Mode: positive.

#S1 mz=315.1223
Tall (33-100%): 149.060 [C9H9O2+ (*CCOC(=O)c1ccccc1)]
Medium (8-33%): 105.034 [C7H5O+ benzoyl] 150.063
Call: Likely Diethylene glycol dibenzoate, O=C(OCCOCCOC(=O)c1ccccc1)c1ccccc1 (C18H18O5, [M+H]+). RT = 7.9 min.
Ranked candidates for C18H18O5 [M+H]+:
  Diethylene glycol dibenzoate, O=C(OCCOCCOC(=O)c1ccccc1)c1ccccc1 0.84
  not listed 0.16

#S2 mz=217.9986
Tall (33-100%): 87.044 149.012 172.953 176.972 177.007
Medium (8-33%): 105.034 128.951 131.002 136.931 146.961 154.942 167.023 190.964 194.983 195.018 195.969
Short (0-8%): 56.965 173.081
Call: Likely iron adduct ion: FeC5H10N2O4+. RT = 7.9 min

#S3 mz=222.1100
Tall (33-100%): 58.066 [C3H8N+] 73.029 [C3H5O2+] 89.060 111.968 119.049 [C8H7O+] 139.963 157.974 178.123 [C11H16NO+] 222.113 [C12H16NO3+ precursor]
Medium (8-33%): 91.054 [C7H7+] 112.967 129.979 133.086 135.044 [C8H7O2+] 140.961 158.972 163.039 [C9H7O3+] 198.979
Call: Ion C12H16NO3+, likely [M+H]+ of C12H15NO3; structure open. RT = 7.9 min

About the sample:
Sample origin: Homo sapiens
Mass spectrometer: Q Exactive
Run details: material: feces; time: day 6; extract: ethanol-water (9:1); method: C18 reverse phase, positive ESI, Q Exactive
